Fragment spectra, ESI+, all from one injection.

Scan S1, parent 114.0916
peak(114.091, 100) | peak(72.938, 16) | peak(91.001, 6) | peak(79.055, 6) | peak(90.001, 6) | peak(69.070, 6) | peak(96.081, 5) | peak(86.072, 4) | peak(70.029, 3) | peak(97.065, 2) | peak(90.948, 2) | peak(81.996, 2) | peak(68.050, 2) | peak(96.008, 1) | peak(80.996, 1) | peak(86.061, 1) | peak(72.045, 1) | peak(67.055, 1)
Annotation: Ion formula C6H12NO+; adduct and structure open.

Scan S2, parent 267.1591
peak(136.062, 100) | peak(85.029, 53) [C4H5O2+ loss of C11H18O2] | peak(207.139, 40) [C13H19O2+ loss of C2H4O2] | peak(249.150, 37) [C15H21O3+ loss of H2O] | peak(107.086, 30) [C8H11+ loss of C7H12O4] | peak(123.117, 21) [C9H15+ loss of C6H8O4] | peak(267.160, 14) [C15H23O4+ precursor] | peak(203.143, 13) [C14H19O+ loss of CH2O2 + H2O] | peak(121.101, 10) [C9H13+ loss of C6H10O4] | peak(165.127, 10) | peak(231.140, 9) | peak(149.096, 7) [C10H13O+ loss of C5H10O3] | peak(189.126, 7) | peak(147.117, 7) [C11H15+ loss of C4H8O4] | peak(167.108, 7) [C10H15O2+ loss of C5H8O2] | peak(81.071, 6) [C6H9+ loss of C9H14O4] | peak(101.060, 6) [C5H9O2+ loss of C10H14O2] | peak(119.086, 6) [C9H11+ loss of C6H12O4]
Annotation: Likely formula C15H22O4 ([M+H]+, ion C15H23O4+).

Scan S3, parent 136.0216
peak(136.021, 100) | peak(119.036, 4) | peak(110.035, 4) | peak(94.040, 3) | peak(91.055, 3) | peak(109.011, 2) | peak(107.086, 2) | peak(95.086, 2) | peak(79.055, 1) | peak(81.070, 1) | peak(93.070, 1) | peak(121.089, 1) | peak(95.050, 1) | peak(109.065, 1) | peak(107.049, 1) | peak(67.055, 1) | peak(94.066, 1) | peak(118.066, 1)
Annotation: Best ion formula, uncertain: C7H6NS+. This spectrum alone may not be enough to confirm it.

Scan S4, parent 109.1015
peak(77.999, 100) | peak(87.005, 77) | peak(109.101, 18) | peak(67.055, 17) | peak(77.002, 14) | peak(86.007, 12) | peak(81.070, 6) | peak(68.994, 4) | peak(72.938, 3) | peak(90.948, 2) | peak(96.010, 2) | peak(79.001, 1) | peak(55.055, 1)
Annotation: Ion formula C8H13+; adduct and structure open. Possibly formed in the source. Some main peaks are unassigned, so the spectrum may be mixed.

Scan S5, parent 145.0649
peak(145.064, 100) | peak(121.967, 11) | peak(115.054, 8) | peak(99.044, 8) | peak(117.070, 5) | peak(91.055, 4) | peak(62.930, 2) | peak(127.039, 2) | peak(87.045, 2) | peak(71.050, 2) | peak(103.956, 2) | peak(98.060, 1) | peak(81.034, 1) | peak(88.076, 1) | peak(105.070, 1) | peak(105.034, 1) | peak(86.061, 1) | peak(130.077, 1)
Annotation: Ion formula C10H9O+; adduct and structure open.

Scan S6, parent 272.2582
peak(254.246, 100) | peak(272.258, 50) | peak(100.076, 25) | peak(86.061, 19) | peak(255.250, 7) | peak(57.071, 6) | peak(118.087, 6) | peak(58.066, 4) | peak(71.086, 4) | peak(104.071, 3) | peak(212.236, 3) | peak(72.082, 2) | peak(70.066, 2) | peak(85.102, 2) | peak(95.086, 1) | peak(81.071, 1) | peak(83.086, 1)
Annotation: Likely formula C16H33NO2 ([M+H]+, ion C16H34NO2+).

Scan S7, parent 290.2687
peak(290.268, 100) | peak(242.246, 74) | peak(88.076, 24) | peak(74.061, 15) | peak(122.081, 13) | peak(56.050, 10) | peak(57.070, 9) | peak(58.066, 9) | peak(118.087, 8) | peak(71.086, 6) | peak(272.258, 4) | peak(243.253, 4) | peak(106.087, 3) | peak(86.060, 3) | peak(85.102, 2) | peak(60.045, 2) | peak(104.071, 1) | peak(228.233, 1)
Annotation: Fragments with one fitting formula: 118.087 C5H12NO2+, 88.076 C4H10NO+, 74.061 C3H8NO+, 71.086 C5H11+, 57.070 C4H9+.

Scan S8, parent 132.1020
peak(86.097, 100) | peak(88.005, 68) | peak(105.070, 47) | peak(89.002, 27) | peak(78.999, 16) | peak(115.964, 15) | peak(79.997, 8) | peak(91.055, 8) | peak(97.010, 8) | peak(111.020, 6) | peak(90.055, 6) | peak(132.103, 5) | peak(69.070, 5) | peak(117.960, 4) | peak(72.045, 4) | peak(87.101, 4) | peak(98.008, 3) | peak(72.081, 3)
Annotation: Likely formula C6H13NO2 ([M+H]+, ion C6H14NO2+). Some main peaks are unassigned, so the spectrum may be mixed.

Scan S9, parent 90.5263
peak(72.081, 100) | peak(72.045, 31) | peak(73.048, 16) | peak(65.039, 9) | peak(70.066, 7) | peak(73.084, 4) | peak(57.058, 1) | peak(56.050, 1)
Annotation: No annotation.

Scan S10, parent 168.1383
peak(168.138, 100) [C10H18NO+ precursor] | peak(98.060, 6) [C5H8NO+ loss of C5H10] | peak(69.070, 5) [C5H9+ loss of C5H9NO] | peak(81.071, 4) [C6H9+ loss of C4H9NO] | peak(123.117, 3) [C9H15+ loss of CH3NO] | peak(109.102, 2) [C8H13+ loss of C2H5NO] | peak(95.050, 2) [C6H7O+ loss of C4H11N] | peak(55.055, 2) [C4H7+ loss of C6H11NO] | peak(94.066, 2) [C6H8N+ loss of C4H10O] | peak(83.086, 2) [C6H11+ loss of C4H7NO] | peak(150.127, 2) [C10H16N+ loss of H2O] | peak(109.065, 2) [C7H9O+ loss of C3H9N] | peak(126.973, 2) | peak(140.081, 2) | peak(67.055, 2) [C5H7+ loss of C5H11NO] | peak(140.950, 2) | peak(97.053, 2) | peak(95.086, 2) [C7H11+ loss of C3H7NO]
Annotation: Likely formula C10H17NO ([M+H]+, ion C10H18NO+).

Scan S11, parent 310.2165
peak(292.205, 100) | peak(91.055, 72) [C7H7+] | peak(120.081, 70) [C8H10N+ loss of C13H18O] | peak(117.070, 37) [C9H9+ loss of C12H19NO] | peak(158.097, 32) [C11H12N+ loss of C10H16O] | peak(105.070, 24) [C8H9+] | peak(159.116, 10) | peak(293.210, 8) | peak(134.097, 8) [C9H12N+ loss of C12H16O] | peak(200.143, 8) | peak(136.062, 7) | peak(118.065, 7) [C8H8N+ loss of C13H20O] | peak(201.150, 6) | peak(219.117, 6) | peak(119.086, 6) [C9H11+ loss of C12H17NO] | peak(131.085, 5) | peak(69.070, 4) [C5H9+] | peak(144.081, 4)
Annotation: Likely formula C21H27NO ([M+H]+, ion C21H28NO+).

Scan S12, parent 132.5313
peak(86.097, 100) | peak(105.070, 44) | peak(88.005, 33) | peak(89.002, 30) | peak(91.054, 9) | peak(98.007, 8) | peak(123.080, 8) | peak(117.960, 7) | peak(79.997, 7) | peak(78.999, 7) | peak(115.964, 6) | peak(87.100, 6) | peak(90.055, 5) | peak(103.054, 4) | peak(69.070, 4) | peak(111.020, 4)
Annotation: Unknown.

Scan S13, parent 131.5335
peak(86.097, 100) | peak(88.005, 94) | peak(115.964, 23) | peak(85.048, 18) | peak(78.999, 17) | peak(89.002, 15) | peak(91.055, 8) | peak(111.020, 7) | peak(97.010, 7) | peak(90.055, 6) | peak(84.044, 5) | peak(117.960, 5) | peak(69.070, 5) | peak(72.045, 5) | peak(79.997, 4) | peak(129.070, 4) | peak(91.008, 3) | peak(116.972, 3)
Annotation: No confident match or formula.

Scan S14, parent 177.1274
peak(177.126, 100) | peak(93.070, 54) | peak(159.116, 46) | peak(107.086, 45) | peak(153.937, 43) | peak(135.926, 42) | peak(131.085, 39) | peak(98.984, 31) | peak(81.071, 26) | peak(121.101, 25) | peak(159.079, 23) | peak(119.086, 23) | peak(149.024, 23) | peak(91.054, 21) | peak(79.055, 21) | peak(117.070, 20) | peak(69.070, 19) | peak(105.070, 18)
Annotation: Losses from the precursor: C2H6O to 131.085. Fragments with one fitting formula: 119.086 C9H11+, 117.070 C9H9+, 107.086 C8H11+, 105.070 C8H9+, 93.070 C7H9+, 91.054 C7H7+, 81.071 C6H9+, 69.070 C5H9+. Often a marker: 91.054 (benzyl or tropylium); isomers are possible.

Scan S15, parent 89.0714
peak(72.045, 100) [C3H6NO+ loss of NH3] | peak(89.071, 16) [C3H9N2O+ precursor] | peak(72.081, 7) | peak(70.066, 2) | peak(73.048, 1)
Annotation: Likely formula C3H8N2O ([M+H]+, ion C3H9N2O+).
Candidates for C3H8N2O [M+H]+, with the chance of each: 1,1-Dimethylurea, CN(C)C(N)=O 7%; alaninamide, CC(N)C(N)=O 4%; beta-alaninamide, NCCC(N)=O 3%; none of these 86%

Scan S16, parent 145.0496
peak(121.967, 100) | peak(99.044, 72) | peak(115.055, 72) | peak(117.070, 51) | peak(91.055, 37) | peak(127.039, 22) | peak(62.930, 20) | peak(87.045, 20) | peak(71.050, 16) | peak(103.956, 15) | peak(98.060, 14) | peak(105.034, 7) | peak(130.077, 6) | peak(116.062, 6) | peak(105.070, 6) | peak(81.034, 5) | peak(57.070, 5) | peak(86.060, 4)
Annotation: Ion formula C6H9O4+; adduct and structure open.

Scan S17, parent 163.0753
peak(145.064, 100) [C10H9O+ loss of H2O] | peak(133.065, 99) [C9H9O+ loss of CH2O] | peak(135.044, 64) [C8H7O2+ loss of C2H4] | peak(133.028, 64) [C8H5O2+ loss of C2H6] | peak(105.070, 62) [C8H9+ loss of C2H2O2] | peak(163.075, 55) [C10H11O2+ precursor] | peak(135.081, 48) [C9H11O+ loss of CO] | peak(107.086, 47) [C8H11+ loss of C2O2] | peak(57.070, 44) | peak(89.061, 42) | peak(117.070, 36) [C9H9+ loss of CH2O2] | peak(79.055, 28) [C6H7+ loss of C4H4O2] | peak(55.055, 20) [C4H7+ loss of C6H4O2] | peak(91.055, 17) [C7H7+ loss of C3H4O2] | peak(93.070, 13) [C7H9+ loss of C3H2O2] | peak(95.050, 13) [C6H7O+ loss of C4H4O] | peak(101.097, 10) | peak(107.071, 10)
Annotation: Likely formula C10H10O2 ([M+H]+, ion C10H11O2+).
Candidates for C10H10O2 [M+H]+, with the chance of each: Allyl benzoate, C=CCOC(=O)c1ccccc1 16%; none of these 84%

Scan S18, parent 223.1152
peak(163.057, 100) [C10H11S+ loss of C3H8O] | peak(177.073, 68) [C11H13S+ loss of C2H6O] | peak(172.125, 49) [C13H16+•] | peak(223.116, 39) [C13H19OS+ precursor] | peak(87.045, 22) | peak(151.058, 20) [C9H11S+ loss of C4H8O] | peak(176.065, 18) [C11H12S+•] | peak(205.106, 16) [C13H17S+ loss of H2O] | peak(157.101, 13) [C12H13+ loss of CH6OS] | peak(149.024, 12) | peak(162.049, 9) | peak(73.066, 7) [C4H9O+ loss of C9H10S] | peak(93.070, 7) [C7H9+ loss of C6H10OS] | peak(107.086, 5) [C8H11+ loss of C5H8OS] | peak(148.035, 5) | peak(164.060, 5) | peak(99.044, 5) | peak(165.054, 4)
Annotation: Likely formula C13H18OS ([M+H]+, ion C13H19OS+). Likely class: Thiophenols.

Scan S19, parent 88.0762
peak(88.076, 100) [C4H10NO+ precursor] | peak(72.045, 77) [C3H6NO+ loss of CH4] | peak(70.066, 6) [C4H8N+ loss of H2O] | peak(55.055, 2) | peak(60.045, 2) | peak(60.081, 1) | peak(71.050, 1) | peak(58.066, 1)
Annotation: Likely formula C4H9NO ([M+H]+, ion C4H10NO+).
Candidates for C4H9NO [M+H]+, with the chance of each: Dimethylacetamide, CC(=O)N(C)C 34%; Butyramide, CCCC(N)=O 14%; Isobutyramide, CC(C)C(N)=O 11%; 3-aminobut-3-en-1-ol, C=C(N)CCO 4%; 3-iminobutan-1-ol, CC(=N)CCO 4%; none of these 33%

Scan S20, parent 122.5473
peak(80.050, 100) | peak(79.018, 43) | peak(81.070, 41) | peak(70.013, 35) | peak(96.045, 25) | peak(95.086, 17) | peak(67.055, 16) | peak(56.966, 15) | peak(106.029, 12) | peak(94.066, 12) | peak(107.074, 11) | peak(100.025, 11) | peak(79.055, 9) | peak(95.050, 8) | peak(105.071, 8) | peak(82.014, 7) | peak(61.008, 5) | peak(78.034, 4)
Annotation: Not annotated.

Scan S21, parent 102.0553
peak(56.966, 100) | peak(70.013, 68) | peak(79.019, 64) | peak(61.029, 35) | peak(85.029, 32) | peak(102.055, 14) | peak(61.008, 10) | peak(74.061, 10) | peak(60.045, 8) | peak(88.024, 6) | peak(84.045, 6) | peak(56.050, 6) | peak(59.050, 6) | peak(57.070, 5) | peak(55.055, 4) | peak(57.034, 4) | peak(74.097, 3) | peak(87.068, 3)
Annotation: Best ion formula, uncertain: C4H8NO2+. Some main peaks are unassigned, so the spectrum may be mixed.

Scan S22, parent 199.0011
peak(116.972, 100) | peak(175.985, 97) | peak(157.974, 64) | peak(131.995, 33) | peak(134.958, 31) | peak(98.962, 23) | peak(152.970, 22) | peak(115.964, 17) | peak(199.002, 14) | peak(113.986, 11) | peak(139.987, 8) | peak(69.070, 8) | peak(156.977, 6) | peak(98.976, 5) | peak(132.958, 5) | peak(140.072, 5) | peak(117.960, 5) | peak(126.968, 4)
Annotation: Reads as inorganic or metal-containing ion.

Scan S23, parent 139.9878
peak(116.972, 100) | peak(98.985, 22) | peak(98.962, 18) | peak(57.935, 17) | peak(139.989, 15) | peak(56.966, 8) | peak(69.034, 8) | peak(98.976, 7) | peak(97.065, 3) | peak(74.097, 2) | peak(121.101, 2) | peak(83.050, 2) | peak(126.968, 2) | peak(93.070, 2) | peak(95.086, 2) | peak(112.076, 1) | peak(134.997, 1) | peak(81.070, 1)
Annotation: Reads as inorganic or metal-containing ion.

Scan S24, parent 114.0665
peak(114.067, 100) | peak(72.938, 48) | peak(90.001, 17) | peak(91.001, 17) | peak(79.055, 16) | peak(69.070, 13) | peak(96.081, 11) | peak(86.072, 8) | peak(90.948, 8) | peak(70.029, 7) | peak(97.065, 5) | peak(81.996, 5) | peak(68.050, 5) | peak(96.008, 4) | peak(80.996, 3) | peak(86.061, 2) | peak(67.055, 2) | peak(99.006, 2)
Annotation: Best ion formula, uncertain: C4H8N3O+. This scan alone may not settle the call.

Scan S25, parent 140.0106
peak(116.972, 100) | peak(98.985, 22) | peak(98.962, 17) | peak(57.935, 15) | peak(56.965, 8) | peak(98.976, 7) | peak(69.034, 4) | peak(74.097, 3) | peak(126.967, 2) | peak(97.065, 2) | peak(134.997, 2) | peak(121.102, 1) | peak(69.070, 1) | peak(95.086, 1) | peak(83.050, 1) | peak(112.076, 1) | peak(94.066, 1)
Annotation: Reads as inorganic or metal-containing ion. This scan alone may not settle the call.

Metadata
Species named by the depositors: Rattus norvegicus
Acquired on: Thermo Q Exactive HF-X Orbitrap
Method: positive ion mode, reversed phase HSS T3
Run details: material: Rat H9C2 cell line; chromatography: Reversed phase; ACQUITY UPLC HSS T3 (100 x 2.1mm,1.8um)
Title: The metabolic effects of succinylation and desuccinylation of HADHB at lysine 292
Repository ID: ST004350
